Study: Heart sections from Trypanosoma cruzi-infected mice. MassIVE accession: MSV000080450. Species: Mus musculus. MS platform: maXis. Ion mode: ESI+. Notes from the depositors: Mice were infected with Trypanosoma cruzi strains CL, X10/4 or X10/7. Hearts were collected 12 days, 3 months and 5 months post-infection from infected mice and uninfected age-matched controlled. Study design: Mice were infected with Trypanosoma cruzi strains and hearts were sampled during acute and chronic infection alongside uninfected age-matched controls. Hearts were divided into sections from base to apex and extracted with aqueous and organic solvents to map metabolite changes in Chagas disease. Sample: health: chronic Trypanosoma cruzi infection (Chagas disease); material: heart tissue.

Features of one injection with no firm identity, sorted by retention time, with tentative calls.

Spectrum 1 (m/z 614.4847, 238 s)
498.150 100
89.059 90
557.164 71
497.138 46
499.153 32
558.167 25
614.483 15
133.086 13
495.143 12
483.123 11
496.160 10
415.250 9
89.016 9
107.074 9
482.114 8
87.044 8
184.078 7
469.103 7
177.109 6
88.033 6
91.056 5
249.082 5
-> By mass alone: 89.059 C4H9O2+, 87.044 C4H7O2+. Possible markers: 89.059 (polyethylene glycol unit). No confident formula. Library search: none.

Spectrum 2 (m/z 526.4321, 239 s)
89.060 100
98.985 66
133.087 58
88.040 44
327.202 42 C14H31O8+
341.303 42
104.108 26
177.112 21
124.999 17
342.307 15
95.085 14 C7H11+
105.067 12
526.430 11 C27H60NO8+ precursor
86.095 11
133.043 9
132.080 8
106.055 8
86.062 8
184.071 8
355.302 8
122.002 8
354.303 8
-> Tentative composition C27H60NO8+. A better scan would help confirm this. Estimated probability 0.75.

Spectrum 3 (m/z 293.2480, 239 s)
81.071 100 C6H9+
79.055 27 C6H7+
93.071 19 C7H9+
82.071 19
95.085 13 C7H11+
149.092 11
95.049 10 C6H7O+
91.057 10
109.097 10
175.004 9
117.078 9
92.058 9
119.086 8 C9H11+
105.039 8
143.001 8
216.069 8
277.216 7 C18H29O2+ loss of CH4
159.119 7 C12H15+
105.068 7 C8H9+
136.118 7
107.085 7 C8H11+
123.118 6 C9H15+
-> C19H33O2+; most likely C19H32O2 as [M+H]+. No structure assigned. Estimated probability 0.83.

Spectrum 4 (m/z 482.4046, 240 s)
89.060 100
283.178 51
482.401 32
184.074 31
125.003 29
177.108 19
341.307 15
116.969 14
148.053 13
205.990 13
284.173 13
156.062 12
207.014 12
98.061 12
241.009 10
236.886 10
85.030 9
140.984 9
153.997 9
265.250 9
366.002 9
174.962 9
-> By mass alone: 89.060 C4H9O2+, 85.030 C4H5O2+. Possible markers: 89.060 (polyethylene glycol unit). No confident formula. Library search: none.

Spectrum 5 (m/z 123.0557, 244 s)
80.050 100 C5H6N+ loss of HNCO
123.056 83 C6H7N2O+ precursor
96.044 15 C5H6NO+ loss of HCN
78.034 13 C5H4N+ loss of CH3NO
106.029 8 C6H4NO+ loss of NH3
-> Likely Nicotinamide, NC(=O)c1cccnc1 (C6H6N2O, [M+H]+). Class: Pyridines and derivatives. Estimated probability 0.90.
Possible structures for C6H6N2O [M+H]+ (probability): Nicotinamide, NC(=O)c1cccnc1, p=0.90; something else, p=0.10

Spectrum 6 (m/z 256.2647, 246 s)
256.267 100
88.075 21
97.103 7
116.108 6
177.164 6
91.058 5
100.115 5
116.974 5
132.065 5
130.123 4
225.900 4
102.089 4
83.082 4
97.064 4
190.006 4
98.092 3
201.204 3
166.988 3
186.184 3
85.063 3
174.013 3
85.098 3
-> C16H34NO+; most likely C16H33NO as [M+H]+. No structure assigned.

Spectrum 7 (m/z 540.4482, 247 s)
89.060 100
327.205 77 C14H31O8+
133.085 44
177.115 16
295.212 16 C14H31O6+
86.096 15
97.100 15 C7H13+
523.423 15 C28H59O8+ loss of NH3
155.015 14
389.234 13
186.129 11 C13H16N+
505.328 11
123.117 10 C9H15+
81.068 10
155.178 10 C11H23+
273.985 10
136.063 9
143.084 9
510.462 9
91.063 9
95.089 9
181.157 9 C12H21O+
-> Tentative composition C28H62NO8+. Estimated probability 0.56.
Possible structures for C28H58O8 [M+NH4]+ (probability): CCCCCCCCCCCCCCOCCOCCOCCOCCOCCOCCOCCO, p=0.39; something else, p=0.61

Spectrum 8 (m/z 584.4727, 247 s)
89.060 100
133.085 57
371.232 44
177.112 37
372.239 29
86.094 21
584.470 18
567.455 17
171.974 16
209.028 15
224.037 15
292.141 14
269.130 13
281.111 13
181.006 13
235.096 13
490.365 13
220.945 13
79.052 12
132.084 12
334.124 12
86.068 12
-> Tentative composition C30H66NO9+. A better scan would help confirm this.

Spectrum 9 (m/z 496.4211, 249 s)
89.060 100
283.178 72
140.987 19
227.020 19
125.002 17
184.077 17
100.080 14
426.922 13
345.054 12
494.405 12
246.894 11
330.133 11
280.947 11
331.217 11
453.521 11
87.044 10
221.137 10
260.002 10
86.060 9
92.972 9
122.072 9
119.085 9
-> Tentative composition C26H58NO7+.

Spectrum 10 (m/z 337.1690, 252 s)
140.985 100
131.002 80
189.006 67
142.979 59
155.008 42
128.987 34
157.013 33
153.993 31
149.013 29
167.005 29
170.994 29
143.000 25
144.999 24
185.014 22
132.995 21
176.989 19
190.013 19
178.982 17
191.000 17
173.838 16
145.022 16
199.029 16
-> Likely metal adduct ion. A better scan would help confirm this. Estimated probability 0.59.

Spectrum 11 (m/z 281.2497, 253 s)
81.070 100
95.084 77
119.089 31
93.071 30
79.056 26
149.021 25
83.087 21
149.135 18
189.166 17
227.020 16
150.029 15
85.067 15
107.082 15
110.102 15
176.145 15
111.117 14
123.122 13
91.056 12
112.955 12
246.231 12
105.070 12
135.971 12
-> Ion formula C18H33O2+; adduct and structure open. Some main peaks are unassigned, so the spectrum may be mixed.

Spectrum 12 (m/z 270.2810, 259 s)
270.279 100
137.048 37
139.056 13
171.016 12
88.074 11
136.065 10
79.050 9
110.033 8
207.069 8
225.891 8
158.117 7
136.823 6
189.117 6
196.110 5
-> Tentative composition C17H36NO+. A better scan would help confirm this.

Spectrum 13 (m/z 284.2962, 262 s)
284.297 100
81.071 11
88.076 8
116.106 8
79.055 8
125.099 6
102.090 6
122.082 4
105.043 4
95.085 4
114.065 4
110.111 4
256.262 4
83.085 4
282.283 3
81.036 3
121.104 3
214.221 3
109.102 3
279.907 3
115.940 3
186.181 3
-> Tentative composition C18H38NO+.

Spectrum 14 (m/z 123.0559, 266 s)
123.056 100 C6H7N2O+ precursor
80.050 60 C5H6N+ loss of HNCO
106.030 10 C6H4NO+ loss of NH3
78.031 7
96.039 6
81.055 6
83.061 4
98.953 4
79.051 3
95.057 3
-> Likely Nicotinamide, NC(=O)c1cccnc1 (C6H6N2O, [M+H]+). Class: Pyridines and derivatives. A better scan would help confirm this. Estimated probability 0.88.
Possible structures for C6H6N2O [M+H]+ (probability): Nicotinamide, NC(=O)c1cccnc1, p=0.88; something else, p=0.12

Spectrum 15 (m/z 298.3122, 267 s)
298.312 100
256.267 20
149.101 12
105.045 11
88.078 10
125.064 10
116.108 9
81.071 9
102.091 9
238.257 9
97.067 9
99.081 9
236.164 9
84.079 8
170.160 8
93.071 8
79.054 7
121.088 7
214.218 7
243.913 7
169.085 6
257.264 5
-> Ion formula C19H40NO+; adduct and structure open. A better scan would help confirm this.
